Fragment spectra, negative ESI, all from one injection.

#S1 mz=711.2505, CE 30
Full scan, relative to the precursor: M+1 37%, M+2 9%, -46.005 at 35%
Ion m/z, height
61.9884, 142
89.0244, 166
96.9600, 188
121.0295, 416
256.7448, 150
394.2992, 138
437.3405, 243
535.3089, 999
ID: Tentative composition C33H43O17-. This scan alone may not settle the call. Much of the strong signal is not assigned to this ion. Retention time: 702 s.

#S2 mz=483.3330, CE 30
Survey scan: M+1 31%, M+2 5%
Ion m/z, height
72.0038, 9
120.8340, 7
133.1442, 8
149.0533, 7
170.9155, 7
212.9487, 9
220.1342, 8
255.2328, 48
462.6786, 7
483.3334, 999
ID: Tentative composition C27H47O7-. Retention time: 725 s.

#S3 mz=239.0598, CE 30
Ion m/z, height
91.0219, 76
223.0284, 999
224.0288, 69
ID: Candidate ion formulas, none certain: C8H15O6S- (77% of fragment height). The first would be C8H16O6S as [M-H]-. Assuming C8H15O6S-: fragment formulas: 223.0284 C7H11O6S-, 91.0219 C3H7OS-. Retention time: 722 s.

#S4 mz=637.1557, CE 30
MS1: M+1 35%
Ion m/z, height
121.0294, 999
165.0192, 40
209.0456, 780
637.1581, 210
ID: [M-H]- of C32H30O14; best candidate, uncertain: O=C(OCCO)c1ccc(C(=O)OCCOC(=O)c2ccc(C(=O)OCCOC(=O)c3ccc(C(=O)OCCO)cc3)cc2)cc1. (p = 0.68). Retention time: 737 s.
Chance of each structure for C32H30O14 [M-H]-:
O=C(OCCO)c1ccc(C(=O)OCCOC(=O)c2ccc(C(=O)OCCOC(=O)c3ccc(C(=O)OCCO)cc3)cc2)cc1 68%
O=C(OCCO)c1cccc(C(=O)OCCOC(=O)c2ccc(C(=O)OCCOC(=O)c3cccc(C(=O)OCCO)c3)cc2)c1 5%
not listed 27%

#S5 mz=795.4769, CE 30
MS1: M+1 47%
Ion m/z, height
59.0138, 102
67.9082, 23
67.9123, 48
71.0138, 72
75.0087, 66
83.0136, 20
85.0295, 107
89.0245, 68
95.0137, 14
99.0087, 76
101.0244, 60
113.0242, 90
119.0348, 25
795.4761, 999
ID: Not annotated. Retention time: 710 s.

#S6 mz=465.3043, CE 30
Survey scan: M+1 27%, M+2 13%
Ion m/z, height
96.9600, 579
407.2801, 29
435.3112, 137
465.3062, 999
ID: Tentatively cholesterol sulfate, CC(C)CCCC(C)C1CCC2C3CC=C4CC(OS(=O)(=O)O)CCC4(C)C3CCC12C or a related isomer (C27H46O4S, [M-H]-). Likely class: Steroids and steroid derivatives. This scan alone may not settle the call. (p = 0.61). Retention time: 737 s.
Chance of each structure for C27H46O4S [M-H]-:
cholesterol sulfate, CC(C)CCCC(C)C1CCC2C3CC=C4CC(OS(=O)(=O)O)CCC4(C)C3CCC12C 25%
CC(CCC(C)(C)C)C1CCC2C3CC=C4CC(OS(=O)(=O)O)CCC4(C)C3CCC12C 4%
not listed 71%

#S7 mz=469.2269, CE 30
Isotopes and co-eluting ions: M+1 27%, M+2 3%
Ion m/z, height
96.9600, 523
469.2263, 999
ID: C24H37O7S-; most likely C24H38O7S as [M-H]-. No structure assigned. Likely class: Steroids and steroid derivatives. (p = 0.79). Retention time: 711 s.

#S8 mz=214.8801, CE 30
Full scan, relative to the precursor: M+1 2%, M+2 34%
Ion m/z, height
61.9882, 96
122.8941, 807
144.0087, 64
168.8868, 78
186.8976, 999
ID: Likely inorganic or metal-containing ion. (p = 0.80). Retention time: 710 s.

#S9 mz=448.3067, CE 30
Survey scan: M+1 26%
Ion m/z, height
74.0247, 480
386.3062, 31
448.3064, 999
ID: Fragment formulas: 386.3062 C25H40NO2-, 74.0247 C2H4NO2-. [M-H]- of C26H43NO5; probably Glycoursodeoxycholic acid, CC(CCC(=O)NCC(=O)O)C1CCC2C3C(O)CC4CC(O)CCC4(C)C3CCC12C or a near isomer. Likely class: Steroids and steroid derivatives. (p = 0.84). Retention time: 736 s.
Chance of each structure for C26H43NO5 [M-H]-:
glycodeoxycholic acid, CC(CCC(=O)NCC(=O)O)C1CCC2C3CCC4CC(O)CCC4(C)C3CC(O)C12C 30%
Glycoursodeoxycholic acid, CC(CCC(=O)NCC(=O)O)C1CCC2C3C(O)CC4CC(O)CCC4(C)C3CCC12C 17%
Glycohyodeoxycholic acid, CC(CCC(=O)NCC(=O)O)C1CCC2C3CC(O)C4CC(O)CCC4(C)C3CCC12C 15%
not listed 38%

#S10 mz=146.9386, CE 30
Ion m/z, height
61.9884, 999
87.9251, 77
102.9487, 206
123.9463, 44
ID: Likely inorganic or metal-containing ion. (p = 0.80) The spectrum may be mixed. Retention time: 723 s.

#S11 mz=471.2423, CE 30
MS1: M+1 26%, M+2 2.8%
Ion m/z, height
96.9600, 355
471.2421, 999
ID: Tentative composition C24H39O7S-. Likely class: Steroids and steroid derivatives. (p = 0.54). Retention time: 716 s.
Chance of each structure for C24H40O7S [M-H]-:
Ursodeoxycholic acid 3-sulfate, CC(CCC(=O)O)C1CCC2C3C(O)CC4CC(OS(=O)(=O)O)CCC4(C)C3CCC12C 8%
CC(CCCOS(=O)(=O)O)C1CCCC2C1C(O)CC1C2C(O)CC2CC(=O)CCC21C 7%
Chenodeoxycholic acid sulfate, CC(CCC(=O)O)C1CCC2C3C(OS(=O)(=O)O)CC4CC(O)CCC4(C)C3CCC12C 5%
3-Ketopetromyzonol sulfate, CC(CCCOS(=O)(=O)O)C1CCC2C3C(O)CC4CC(=O)CCC4(C)C3CC(O)C12C 4%
CC(CCC(=O)O)C1CCC2C3CCC4CC(O)(OS(=O)(=O)O)CCC4(C)C3CCC12C 3%
not listed 73%

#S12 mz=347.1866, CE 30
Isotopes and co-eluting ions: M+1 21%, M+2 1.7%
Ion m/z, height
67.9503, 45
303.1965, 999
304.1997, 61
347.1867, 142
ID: Precursor loses CO2 to 303.1965. C20H27O5-; most likely C20H28O5 as [M-H]-. No structure assigned. (p = 0.85). Retention time: 701 s.

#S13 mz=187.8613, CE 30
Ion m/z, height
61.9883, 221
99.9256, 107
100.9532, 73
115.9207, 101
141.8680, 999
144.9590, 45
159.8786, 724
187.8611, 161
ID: Likely inorganic or metal-containing ion. (p = 0.80). Retention time: 730 s.

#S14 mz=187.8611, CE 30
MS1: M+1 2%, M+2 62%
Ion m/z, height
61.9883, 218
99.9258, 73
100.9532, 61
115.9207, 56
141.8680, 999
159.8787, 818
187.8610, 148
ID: Likely inorganic or metal-containing ion. (p = 0.80). Retention time: 710 s.

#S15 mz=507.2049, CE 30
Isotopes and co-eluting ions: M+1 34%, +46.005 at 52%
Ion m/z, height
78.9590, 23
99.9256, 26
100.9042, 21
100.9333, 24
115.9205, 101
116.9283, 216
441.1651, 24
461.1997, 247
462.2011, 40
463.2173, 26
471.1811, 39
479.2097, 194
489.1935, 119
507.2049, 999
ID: Precursor loses H2O to 489.1935, CO to 479.2097, CH2O2 to 461.1997. Retention time: 734 s.

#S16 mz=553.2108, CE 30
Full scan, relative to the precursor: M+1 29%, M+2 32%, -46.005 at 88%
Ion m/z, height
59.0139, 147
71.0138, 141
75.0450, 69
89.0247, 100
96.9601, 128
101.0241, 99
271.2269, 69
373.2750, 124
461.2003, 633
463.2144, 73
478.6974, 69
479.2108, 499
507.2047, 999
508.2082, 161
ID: Precursor loses CH2O2 to 507.2047, C2H2O3 to 479.2108. Candidate ion formulas, none certain: C27H37O10S- (85% of fragment height). Retention time: 736 s.

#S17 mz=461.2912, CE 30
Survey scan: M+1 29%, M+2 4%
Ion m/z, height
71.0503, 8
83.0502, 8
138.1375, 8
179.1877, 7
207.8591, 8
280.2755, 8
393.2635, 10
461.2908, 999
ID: Tentative composition C27H41O6-. Retention time: 721 s.

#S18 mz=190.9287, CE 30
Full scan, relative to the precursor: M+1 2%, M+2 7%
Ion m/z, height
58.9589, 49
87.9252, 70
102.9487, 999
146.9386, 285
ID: Likely inorganic or metal-containing ion. (p = 0.80). Retention time: 715 s.

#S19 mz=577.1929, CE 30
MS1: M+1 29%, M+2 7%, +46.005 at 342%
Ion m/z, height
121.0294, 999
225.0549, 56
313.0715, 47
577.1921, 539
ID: Fragment formulas: 313.0715 C17H13O6-, 225.0549 C14H9O3-, 121.0294 C7H5O2-. Tentative composition C28H33O13-. (p = 0.67). Retention time: 698 s.

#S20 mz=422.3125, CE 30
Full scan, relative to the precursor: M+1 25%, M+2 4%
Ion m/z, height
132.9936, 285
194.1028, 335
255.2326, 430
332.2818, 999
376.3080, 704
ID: Peaks explained: 255.2326 C16H31O2-, 194.1028 C7H16NO5-. Tentative composition C21H44NO7-. Retention time: 731 s.

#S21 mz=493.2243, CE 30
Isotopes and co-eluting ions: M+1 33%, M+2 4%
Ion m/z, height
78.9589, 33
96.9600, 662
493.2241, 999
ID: Tentatively Ursodeoxycholic acid 3-sulfate, CC(CCC(=O)O)C1CCC2C3C(O)CC4CC(OS(=O)(=O)O)CCC4(C)C3CCC12C or a related isomer (C24H40O7S, [M+Na-2H]-). Likely class: Steroids and steroid derivatives. Another ion of the same compound would help confirm this. (p = 0.62). Retention time: 718 s.

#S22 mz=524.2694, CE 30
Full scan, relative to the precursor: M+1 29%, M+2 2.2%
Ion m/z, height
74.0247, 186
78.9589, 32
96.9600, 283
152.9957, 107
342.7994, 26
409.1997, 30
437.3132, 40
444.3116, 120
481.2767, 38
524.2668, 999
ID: Precursor loses SO3 to 444.3116. Retention time: 714 s.

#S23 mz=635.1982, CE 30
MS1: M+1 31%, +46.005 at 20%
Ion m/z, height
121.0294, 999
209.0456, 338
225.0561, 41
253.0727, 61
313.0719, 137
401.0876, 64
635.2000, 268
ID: Assigned ions: 401.0876 C20H17O9-, 313.0719 C17H13O6-, 209.0456 C10H9O5-, 121.0294 C7H5O2-. C30H35O15-; most likely C30H36O15 as [M-H]-. No structure assigned. (p = 0.73). Retention time: 705 s.

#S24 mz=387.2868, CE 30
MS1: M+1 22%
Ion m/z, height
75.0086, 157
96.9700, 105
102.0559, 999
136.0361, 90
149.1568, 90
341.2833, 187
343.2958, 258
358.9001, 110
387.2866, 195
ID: Precursor loses CO2 to 343.2958. Assigned ions: 343.2958 C19H39N2O3-, 102.0559 C4H8NO2-, 75.0086 C2H3O3-. Tentative composition C20H39N2O5-. (p = 0.66). Retention time: 719 s.

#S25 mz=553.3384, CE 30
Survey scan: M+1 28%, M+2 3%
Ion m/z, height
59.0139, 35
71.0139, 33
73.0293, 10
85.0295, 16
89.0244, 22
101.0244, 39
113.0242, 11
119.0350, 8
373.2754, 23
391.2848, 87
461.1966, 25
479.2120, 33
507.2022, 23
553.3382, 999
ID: Precursor loses C6H10O5 to 391.2848, C6H12O6 to 373.2754. Tentatively CC(CCC(=O)O)C1CCC2C3CCC4CC(OC5OC(CO)C(O)C(O)C5O)CCC4(C)C3CC(O)C12C or a related isomer (C30H50O9, [M-H]-). (p = 0.51). Retention time: 720 s.
Chance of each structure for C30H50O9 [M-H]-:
CC(CCC(=O)O)C1CCC2C3CCC4CC(OC5OC(CO)C(O)C(O)C5O)CCC4(C)C3CC(O)C12C 9%
CC(CCC(=O)O)C1CCC2C3CC(OC4OC(CO)C(O)C(O)C4O)C4CC(O)CCC4(C)C3CCC12C 9%
chenodeoxycholic acid-3-O-glucoside, CC(CCC(=O)O)C1CCC2C3C(O)CC4CC(OC5OC(CO)C(O)C(O)C5O)CCC4(C)C3CCC12C 9%
not listed 73%

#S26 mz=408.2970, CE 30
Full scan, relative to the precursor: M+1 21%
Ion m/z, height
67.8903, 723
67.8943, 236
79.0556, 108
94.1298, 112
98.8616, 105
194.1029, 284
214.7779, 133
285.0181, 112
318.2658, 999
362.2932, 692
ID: Tentative composition C20H42NO7-. This scan alone may not settle the call. Retention time: 713 s.

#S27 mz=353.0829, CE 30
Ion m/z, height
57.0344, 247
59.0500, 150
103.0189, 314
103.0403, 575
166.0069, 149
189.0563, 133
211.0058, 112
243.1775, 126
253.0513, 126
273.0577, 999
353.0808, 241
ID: Unassigned. Retention time: 735 s.

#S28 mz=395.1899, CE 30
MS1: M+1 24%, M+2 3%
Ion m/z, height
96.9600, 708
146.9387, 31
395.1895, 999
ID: Likely pregnenolone sulfate, CC(=O)C1CCC2C3CC=C4CC(OS(=O)(=O)O)CCC4(C)C3CCC12C (C21H32O5S, [M-H]-). Likely class: Steroids and steroid derivatives. (p = 0.75). Retention time: 712 s.
Chance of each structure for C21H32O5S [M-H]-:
pregnenolone sulfate, CC(=O)C1CCC2C3CC=C4CC(OS(=O)(=O)O)CCC4(C)C3CCC12C 75%
not listed 25%

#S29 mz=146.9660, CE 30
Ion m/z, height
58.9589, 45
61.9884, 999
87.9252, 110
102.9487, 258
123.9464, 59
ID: Likely inorganic or metal-containing ion. This scan alone may not settle the call. (p = 0.78). Retention time: 728 s.

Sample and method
Acquired on: Thermo Scientific Q Exactive Plus
